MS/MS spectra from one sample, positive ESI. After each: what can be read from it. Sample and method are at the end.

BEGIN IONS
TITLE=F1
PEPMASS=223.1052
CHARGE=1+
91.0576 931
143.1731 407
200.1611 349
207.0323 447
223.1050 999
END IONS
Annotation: Tentative composition C9H16N2NaO3+. Another ion of the same compound would help confirm this. RT 138 s.

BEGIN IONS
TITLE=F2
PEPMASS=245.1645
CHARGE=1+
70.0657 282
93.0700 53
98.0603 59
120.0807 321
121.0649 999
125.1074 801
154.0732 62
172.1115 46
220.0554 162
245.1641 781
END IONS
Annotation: Ranked ion formulas (unconfirmed): C15H21N2O+, score 0.82. Top candidate: [M+H]+ of C15H20N2O. Assuming C15H21N2O+: peaks explained: 172.1115 C12H14N+, 125.1074 C7H13N2+, 121.0649 C8H9O+, 120.0807 C8H10N+, 98.0603 C5H8NO+, 93.0700 C7H9+, 70.0657 C4H8N+. RT 139 s.

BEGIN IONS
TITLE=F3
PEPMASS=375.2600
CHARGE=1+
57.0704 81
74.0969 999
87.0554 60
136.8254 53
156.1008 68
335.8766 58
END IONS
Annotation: Low-mass fragments fit 87.0554 C3H7N2O+, 57.0704 C4H9+. RT 152 s.

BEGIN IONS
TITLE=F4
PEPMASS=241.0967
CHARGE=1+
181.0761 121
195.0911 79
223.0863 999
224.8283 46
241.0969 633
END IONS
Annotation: Ion C14H13N2O2+, likely [M+H]+ of C14H12N2O2; structure open. Estimated probability 0.82. RT 146 s.
Assigned peaks: 241.0969 C14H13N2O2+ precursor; 223.0863 C14H11N2O+ (loss of H2O); 195.0911 C13H11N2+ (loss of CH2O2); 181.0761 C12H9N2+ (loss of C2H4O2)
Structure candidates for C14H12N2O2 [M+H]+, most likely first: 0.15 O=C(O)CCc1nccc2c1[nH]c1ccccc12; 0.85 none of these

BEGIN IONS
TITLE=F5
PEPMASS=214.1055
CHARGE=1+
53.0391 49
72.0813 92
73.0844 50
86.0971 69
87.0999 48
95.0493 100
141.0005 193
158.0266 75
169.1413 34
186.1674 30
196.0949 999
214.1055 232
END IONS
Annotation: Losses from the precursor: H2O to 196.0949. Low-mass fragments fit 72.0813 C4H10N+. RT 145 s.

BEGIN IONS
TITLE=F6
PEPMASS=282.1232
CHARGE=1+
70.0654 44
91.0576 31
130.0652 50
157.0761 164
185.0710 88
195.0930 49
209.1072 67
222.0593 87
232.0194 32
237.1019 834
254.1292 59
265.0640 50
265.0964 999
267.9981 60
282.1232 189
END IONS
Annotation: Ion C16H16N3O2+, likely [M+H]+ of C16H15N3O2; structure open. Estimated probability 0.78. RT 135 s.
Assigned peaks: 282.1232 C16H16N3O2+ precursor; 265.0964 C16H13N2O2+ (loss of NH3); 254.1292 C15H16N3O+ (loss of CO); 237.1019 C15H13N2O+ (loss of CH3NO); 209.1072 C14H13N2+ (loss of C2H3NO2); 185.0710 C11H9N2O+ (loss of C5H7NO); 157.0761 C10H9N2+; 130.0652 C9H8N+; 70.0654 C4H8N+
Structure candidates for C16H15N3O2 [M+H]+, most likely first: 0.27 O=C1NC(=Cc2c[nH]c3ccccc23)C(=O)N2CCCC12; 0.73 none of these

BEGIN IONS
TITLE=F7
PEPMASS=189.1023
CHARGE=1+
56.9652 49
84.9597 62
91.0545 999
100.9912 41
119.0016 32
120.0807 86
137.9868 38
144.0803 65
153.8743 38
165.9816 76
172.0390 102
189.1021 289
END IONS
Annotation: Tentative composition C11H13N2O+. May be an in-source fragment. Estimated probability 0.71. RT 128 s.
Assigned peaks: 189.1021 C11H13N2O+ precursor; 144.0803 C10H10N+ (loss of CH3NO); 120.0807 C8H10N+ (loss of C3H3NO); 91.0545 C7H7+ (loss of C4H6N2O)

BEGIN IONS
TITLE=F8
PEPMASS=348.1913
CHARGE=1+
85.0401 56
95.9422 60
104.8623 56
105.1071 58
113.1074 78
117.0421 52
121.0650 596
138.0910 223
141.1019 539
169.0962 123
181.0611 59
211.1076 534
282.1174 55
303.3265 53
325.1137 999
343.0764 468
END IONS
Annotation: Low-mass fragments fit 141.1019 C7H13N2O+, 138.0910 C8H12NO+, 121.0650 C8H9O+, 113.1074 C6H13N2+, 85.0401 C3H5N2O+. RT 155 s.

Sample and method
Organism: Escherichia coli
MS platform: Q Exactive HF
Preparation in this study: Bacterial cultures with pooled xenobiotics sampled at several time points; LC-MS/MS on a Q Exactive HF.
Method: Q Exactive HF
Time: time point 0
Project: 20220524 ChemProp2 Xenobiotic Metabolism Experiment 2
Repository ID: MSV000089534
